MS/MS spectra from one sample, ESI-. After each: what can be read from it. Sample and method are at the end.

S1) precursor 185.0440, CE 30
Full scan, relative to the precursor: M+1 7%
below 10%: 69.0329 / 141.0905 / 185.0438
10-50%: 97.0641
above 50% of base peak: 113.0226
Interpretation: Ion C8H9O5-, likely [M-H]- of C8H10O5; structure open. Estimated probability 0.85. Observed at 1.3 min.
Annotated peaks: 69.0329 = C4H5O-; 97.0641 = C6H9O-; 113.0226 = C5H5O3-; 185.0438 = C8H9O5- precursor
Ranked candidates for C8H10O5 [M-H]-: 3-(2,6-dioxooxan-3-yl)propanoic acid, O=C(O)CCC1CCC(=O)OC1=O 11%; none of these 89%

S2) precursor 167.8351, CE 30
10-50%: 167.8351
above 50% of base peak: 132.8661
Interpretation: Reads as inorganic or metal-containing ion. Estimated probability 0.65. Observed at 1.3 min.

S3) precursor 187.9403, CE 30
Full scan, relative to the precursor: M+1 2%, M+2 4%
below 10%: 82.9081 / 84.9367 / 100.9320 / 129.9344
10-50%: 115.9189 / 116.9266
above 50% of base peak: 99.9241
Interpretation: Reads as inorganic or metal-containing ion. Estimated probability 0.80. Observed at 1.3 min.

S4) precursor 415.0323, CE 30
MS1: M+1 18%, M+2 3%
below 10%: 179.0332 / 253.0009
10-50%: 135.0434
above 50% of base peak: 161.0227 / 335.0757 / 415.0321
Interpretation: Tentative composition C16H15O11S-. Estimated probability 0.58. Observed at 1.3 min.
Annotated peaks: 135.0434 = C8H7O2-; 161.0227 = C9H5O3-; 179.0332 = C9H7O4-; 253.0009 = C7H9O8S-; 335.0757 = C16H15O8-; 415.0321 = C16H15O11S- precursor
Ranked candidates for C16H16O11S [M-H]-: O=C(C=Cc1ccc(O)c(O)c1)OC1CC(C(=O)O)=CC(O)C1OS(=O)(=O)O 27%; none of these 73%

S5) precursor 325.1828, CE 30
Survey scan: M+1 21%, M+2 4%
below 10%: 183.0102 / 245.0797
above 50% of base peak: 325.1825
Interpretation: Ion C18H29O3S-, likely [M-H]- of C18H30O3S; structure open. Likely class: Benzene and substituted derivatives. A better scan would help confirm this. Estimated probability 0.84. Observed at 1.3 min.
Annotated peaks: 183.0102 = C8H7O3S-; 325.1825 = C18H29O3S- precursor
Ranked candidates for C18H30O3S [M-H]-: Dodecylbenzenesulfonic acid, CCCCCCCCCCCCc1ccc(S(=O)(=O)O)cc1 30%; 4-dodecan-2-ylbenzenesulfonic acid, CCCCCCCCCCC(C)c1ccc(S(=O)(=O)O)cc1 8%; 4-dodecan-3-ylbenzenesulfonic acid, CCCCCCCCCC(CC)c1ccc(S(=O)(=O)O)cc1 6%; 4-(4,6,8-trimethylnonan-2-yl)benzenesulfonic acid, CC(C)CC(C)CC(C)CC(C)c1ccc(S(=O)(=O)O)cc1 5%; 3-dodecylbenzenesulfonic acid, CCCCCCCCCCCCc1cccc(S(=O)(=O)O)c1 4%; none of these 47%

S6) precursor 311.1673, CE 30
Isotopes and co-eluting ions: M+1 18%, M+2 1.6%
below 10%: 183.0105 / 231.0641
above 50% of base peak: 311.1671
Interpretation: Ion C17H27O3S-, likely [M-H]- of C17H28O3S; structure open. Likely class: Benzene and substituted derivatives. A better scan would help confirm this. Estimated probability 0.93. Observed at 1.3 min.
Annotated peaks: 183.0105 = C8H7O3S-; 311.1671 = C17H27O3S- precursor
Ranked candidates for C17H28O3S [M-H]-: 4-undecan-2-ylbenzenesulfonic acid, CCCCCCCCCC(C)c1ccc(S(=O)(=O)O)cc1 17%; none of these 83%

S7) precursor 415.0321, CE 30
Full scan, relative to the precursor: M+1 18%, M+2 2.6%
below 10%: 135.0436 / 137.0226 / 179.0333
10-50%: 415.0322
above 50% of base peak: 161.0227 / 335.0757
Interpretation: Tentative composition C16H15O11S-. Estimated probability 0.58. Observed at 1.4 min.
Annotated peaks: 135.0436 = C8H7O2-; 137.0226 = C7H5O3-; 161.0227 = C9H5O3-; 179.0333 = C9H7O4-; 335.0757 = C16H15O8-; 415.0322 = C16H15O11S- precursor
Ranked candidates for C16H16O11S [M-H]-: O=C(C=Cc1ccc(O)c(O)c1)OC1CC(C(=O)O)=CC(O)C1OS(=O)(=O)O 27%; none of these 73%

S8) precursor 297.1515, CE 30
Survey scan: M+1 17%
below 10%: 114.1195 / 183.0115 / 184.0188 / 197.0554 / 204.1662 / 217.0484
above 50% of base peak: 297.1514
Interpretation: Tentative composition C16H25O3S-. A better scan would help confirm this. Observed at 1.4 min.

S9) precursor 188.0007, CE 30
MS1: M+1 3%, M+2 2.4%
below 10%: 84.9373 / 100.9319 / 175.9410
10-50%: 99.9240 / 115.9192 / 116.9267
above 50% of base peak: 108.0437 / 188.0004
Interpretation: Ion C6H6NO4S-, likely [M-H]- of C6H7NO4S; structure open. A better scan would help confirm this. Estimated probability 0.93. Observed at 1.4 min.
Annotated peaks: 108.0437 = C6H6NO-; 188.0004 = C6H6NO4S- precursor

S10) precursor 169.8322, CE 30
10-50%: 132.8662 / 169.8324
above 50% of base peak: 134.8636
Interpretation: Reads as inorganic or metal-containing ion. A better scan would help confirm this. Estimated probability 0.78. Observed at 1.5 min.

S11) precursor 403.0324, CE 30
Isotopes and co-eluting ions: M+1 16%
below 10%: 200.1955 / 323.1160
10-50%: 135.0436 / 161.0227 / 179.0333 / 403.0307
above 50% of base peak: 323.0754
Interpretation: Tentative composition C15H15O11S-. Estimated probability 0.64. Observed at 1.5 min.
Annotated peaks: 135.0436 = C8H7O2-; 161.0227 = C9H5O3-; 179.0333 = C9H7O4-; 323.0754 = C15H15O8-; 403.0307 = C15H15O11S- precursor
Ranked candidates for C15H16O11S [M-H]-: O=C(C=Cc1ccc(O)c(O)c1)OCC(O)C1CC(OS(=O)(=O)O)C(=O)O1 (in silico) 7%; O=C(C=Cc1ccc(O)c(O)c1)OCC(OS(=O)(=O)O)C1CC(O)C(=O)O1 (in silico) 3%; none of these 90%

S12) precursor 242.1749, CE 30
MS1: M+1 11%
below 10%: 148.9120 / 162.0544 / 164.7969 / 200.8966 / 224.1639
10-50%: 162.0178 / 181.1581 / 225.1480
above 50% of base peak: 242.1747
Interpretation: Ion C13H24NO3-, likely [M-H]- of C13H25NO3; structure open. A better scan would help confirm this. Estimated probability 0.78. Observed at 1.5 min.
Annotated peaks: 181.1581 = C12H21O-; 224.1639 = C13H22NO2-; 225.1480 = C13H21O3-; 242.1747 = C13H24NO3- precursor

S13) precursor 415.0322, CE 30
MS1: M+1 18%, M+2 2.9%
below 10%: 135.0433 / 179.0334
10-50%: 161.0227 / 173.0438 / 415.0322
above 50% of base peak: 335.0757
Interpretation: Tentative composition C16H15O11S-. Estimated probability 0.58. Observed at 1.5 min.
Annotated peaks: 135.0433 = C8H7O2-; 161.0227 = C9H5O3-; 173.0438 = C7H9O5-; 179.0334 = C9H7O4-; 335.0757 = C16H15O8-; 415.0322 = C16H15O11S- precursor
Ranked candidates for C16H16O11S [M-H]-: O=C(C=Cc1ccc(O)c(O)c1)OC1CC(C(=O)O)=CC(O)C1OS(=O)(=O)O 27%; none of these 73%

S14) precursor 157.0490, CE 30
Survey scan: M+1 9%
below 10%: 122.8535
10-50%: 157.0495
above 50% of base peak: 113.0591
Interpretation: Ion C7H9O4-, likely [M-H]- of C7H10O4; structure open. A better scan would help confirm this. Estimated probability 0.92. Observed at 1.6 min.
Annotated peaks: 113.0591 = C6H9O2-; 157.0495 = C7H9O4- precursor

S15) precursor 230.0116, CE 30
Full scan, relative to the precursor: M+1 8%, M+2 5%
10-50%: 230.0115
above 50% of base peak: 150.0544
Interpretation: [M-H]- of C8H9NO5S; a weak lead is Paracetamol sulfate, CC(=O)Nc1ccc(OS(=O)(=O)O)cc1 or something close to it. Estimated probability 0.52. Observed at 1.6 min.
Annotated peaks: 150.0544 = C8H8NO2-; 230.0115 = C8H8NO5S- precursor
Ranked candidates for C8H9NO5S [M-H]-: Paracetamol sulfate, CC(=O)Nc1ccc(OS(=O)(=O)O)cc1 34%; none of these 66%

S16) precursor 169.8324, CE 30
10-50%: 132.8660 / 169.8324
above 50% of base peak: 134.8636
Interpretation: Reads as inorganic or metal-containing ion. A better scan would help confirm this. Estimated probability 0.78. Observed at 1.6 min.

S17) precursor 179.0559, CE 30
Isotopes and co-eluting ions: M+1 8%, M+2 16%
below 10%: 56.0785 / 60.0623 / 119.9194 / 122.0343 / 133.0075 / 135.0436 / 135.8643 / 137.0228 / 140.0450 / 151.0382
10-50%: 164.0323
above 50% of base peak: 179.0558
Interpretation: Ion C7H7N4O2-, likely [M-H]- of C7H8N4O2; structure open. Estimated probability 0.89. Observed at 1.6 min.
Annotated peaks: 122.0343 = C5H4N3O-; 140.0450 = C5H6N3O2-; 179.0558 = C7H7N4O2- precursor
Ranked candidates for C7H8N4O2 [M-H]-: Theophylline, Cn1c(=O)c2[nH]cnc2n(C)c1=O 23%; 1,9-dimethyl-7H-purine-6,8-dione, Cn1cnc2c([nH]c(=O)n2C)c1=O 8%; Paraxanthine, Cn1c(O)nc2ncn(C)c2c1=O 6%; 1,7-dimethyl-9H-purine-6,8-dione, Cn1cnc2[nH]c(=O)n(C)c2c1=O 4%; none of these 59%

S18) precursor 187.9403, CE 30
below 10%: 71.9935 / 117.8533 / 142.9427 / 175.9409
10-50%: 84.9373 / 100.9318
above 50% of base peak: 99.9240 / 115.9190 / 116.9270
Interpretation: Reads as inorganic or metal-containing ion. Estimated probability 0.80. Observed at 1.6 min.

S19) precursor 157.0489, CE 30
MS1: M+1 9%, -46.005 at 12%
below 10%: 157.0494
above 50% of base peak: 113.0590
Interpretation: Ion formula C7H9O4-; adduct and structure open. A better scan would help confirm this. Estimated probability 0.98. Observed at 1.6 min.
Annotated peaks: 113.0590 = C6H9O2-; 157.0494 = C7H9O4- precursor

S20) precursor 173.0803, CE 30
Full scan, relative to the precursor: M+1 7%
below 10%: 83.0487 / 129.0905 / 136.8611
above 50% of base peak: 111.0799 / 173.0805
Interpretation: Likely Suberic acid, O=C(O)CCCCCCC(=O)O (C8H14O4, [M-H]-). Likely class: Fatty Acyls. Estimated probability 0.81. Observed at 1.6 min.
Annotated peaks: 83.0487 = C5H7O-; 111.0799 = C7H11O-; 129.0905 = C7H13O2-; 173.0805 = C8H13O4- precursor
Ranked candidates for C8H14O4 [M-H]-: Suberic acid, O=C(O)CCCCCCC(=O)O 81%; none of these 19%

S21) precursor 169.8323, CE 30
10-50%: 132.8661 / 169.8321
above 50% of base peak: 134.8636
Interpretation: Reads as inorganic or metal-containing ion. A better scan would help confirm this. Estimated probability 0.78. Observed at 1.6 min.

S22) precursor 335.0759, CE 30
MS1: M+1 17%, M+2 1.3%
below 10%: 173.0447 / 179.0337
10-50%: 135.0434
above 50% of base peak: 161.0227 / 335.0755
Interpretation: Ion C16H15O8-, likely [M-H]- of C16H16O8; structure open. Likely class: Cinnamic acids and derivatives. Estimated probability 0.87. Observed at 1.7 min.
Annotated peaks: 135.0434 = C8H7O2-; 161.0227 = C9H5O3-; 173.0447 = C7H9O5-; 179.0337 = C9H7O4-; 335.0755 = C16H15O8- precursor
Ranked candidates for C16H16O8 [M-H]-: 3-Caffeoylquinic acid lactone, O=C(C=Cc1ccc(O)c(O)c1)OC1CC2(O)CC(OC2=O)C1O 10%; 4-Caffeoyl-1,5-quinide, O=C(C=Cc1ccc(O)c(O)c1)OC1C(O)CC2(O)CC1OC2=O 9%; 4-o-caffeoylshikimic acid, O=C(C=Cc1ccc(O)c(O)c1)OC1C(O)C=C(C(=O)O)CC1O 4%; Dactylifric acid, O=C(C=Cc1ccc(O)c(O)c1)OC1C=C(C(=O)O)CC(O)C1O 4%; O=C(C=Cc1ccc(O)c(O)c1)OC1CC2(O)CC(O)C1OC2=O 3%; none of these 70%

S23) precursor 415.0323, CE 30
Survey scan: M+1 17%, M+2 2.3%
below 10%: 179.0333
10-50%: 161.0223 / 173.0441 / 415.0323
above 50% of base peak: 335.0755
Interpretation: Tentative composition C16H15O11S-. Estimated probability 0.58. Observed at 1.7 min.
Annotated peaks: 161.0223 = C9H5O3-; 173.0441 = C7H9O5-; 179.0333 = C9H7O4-; 335.0755 = C16H15O8-; 415.0323 = C16H15O11S- precursor
Ranked candidates for C16H16O11S [M-H]-: O=C(C=Cc1ccc(O)c(O)c1)OC1CC(C(=O)O)=CC(O)C1OS(=O)(=O)O 27%; none of these 73%

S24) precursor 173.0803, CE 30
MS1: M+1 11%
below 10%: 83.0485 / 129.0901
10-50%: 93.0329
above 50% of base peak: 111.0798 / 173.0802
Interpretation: Likely Suberic acid, O=C(O)CCCCCCC(=O)O (C8H14O4, [M-H]-). Likely class: Fatty Acyls. Estimated probability 0.82. Observed at 1.7 min.
Annotated peaks: 83.0485 = C5H7O-; 93.0329 = C6H5O-; 111.0798 = C7H11O-; 129.0901 = C7H13O2-; 173.0802 = C8H13O4- precursor
Ranked candidates for C8H14O4 [M-H]-: Suberic acid, O=C(O)CCCCCCC(=O)O 82%; none of these 18%

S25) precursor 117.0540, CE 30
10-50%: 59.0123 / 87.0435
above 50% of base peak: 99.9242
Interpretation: Ion formula C5H9O3-; adduct and structure open. The spectrum may be mixed. Observed at 1.7 min.

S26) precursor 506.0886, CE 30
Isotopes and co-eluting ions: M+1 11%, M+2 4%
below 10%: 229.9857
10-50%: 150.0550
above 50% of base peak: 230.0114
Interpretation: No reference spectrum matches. Tentative formulas, best first: C26H20NO8S- (score 0.20, explains 84%). Observed at 1.7 min.

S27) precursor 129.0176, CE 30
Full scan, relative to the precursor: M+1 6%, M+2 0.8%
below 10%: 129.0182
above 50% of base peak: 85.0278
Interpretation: Tentative composition C5H5O4-. Possibly formed in the source. Estimated probability 0.57. Observed at 1.8 min.
Annotated peaks: 85.0278 = C4H5O2-; 129.0182 = C5H5O4- precursor

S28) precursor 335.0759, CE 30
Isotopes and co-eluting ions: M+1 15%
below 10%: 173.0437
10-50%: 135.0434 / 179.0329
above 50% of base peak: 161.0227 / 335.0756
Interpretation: Ion C16H15O8-, likely [M-H]- of C16H16O8; structure open. Likely class: Cinnamic acids and derivatives. Estimated probability 0.87. Observed at 1.8 min.
Annotated peaks: 135.0434 = C8H7O2-; 161.0227 = C9H5O3-; 179.0329 = C9H7O4-; 335.0756 = C16H15O8- precursor
Ranked candidates for C16H16O8 [M-H]-: 3-Caffeoylquinic acid lactone, O=C(C=Cc1ccc(O)c(O)c1)OC1CC2(O)CC(OC2=O)C1O 10%; 4-Caffeoyl-1,5-quinide, O=C(C=Cc1ccc(O)c(O)c1)OC1C(O)CC2(O)CC1OC2=O 9%; 4-o-caffeoylshikimic acid, O=C(C=Cc1ccc(O)c(O)c1)OC1C(O)C=C(C(=O)O)CC1O 4%; Dactylifric acid, O=C(C=Cc1ccc(O)c(O)c1)OC1C=C(C(=O)O)CC(O)C1O 4%; O=C(C=Cc1ccc(O)c(O)c1)OC1CC2(O)CC(O)C1OC2=O 3%; none of these 70%

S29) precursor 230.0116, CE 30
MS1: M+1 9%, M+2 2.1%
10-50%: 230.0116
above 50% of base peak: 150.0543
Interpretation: [M-H]- of C8H9NO5S; a weak lead is Paracetamol sulfate, CC(=O)Nc1ccc(OS(=O)(=O)O)cc1 or something close to it. Likely class: Organic sulfuric acids and derivatives. Estimated probability 0.62. Observed at 1.8 min.
Annotated peaks: 150.0543 = C8H8NO2-; 230.0116 = C8H8NO5S- precursor
Ranked candidates for C8H9NO5S [M-H]-: Paracetamol sulfate, CC(=O)Nc1ccc(OS(=O)(=O)O)cc1 48%; none of these 52%

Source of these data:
Instrument: Thermo Q Exactive Plus Orbitrap
Preparation in this study: 20 uL jejunum supernatant, biphasic liquid-liquid extraction; HILIC and CSH LC-MS/MS in positive and negative modes on Q Exactive Plus; MS-DIAL processing.
Run type: pooled QC
Method: HILIC, negative mode
Run details: material: Jejunum
Data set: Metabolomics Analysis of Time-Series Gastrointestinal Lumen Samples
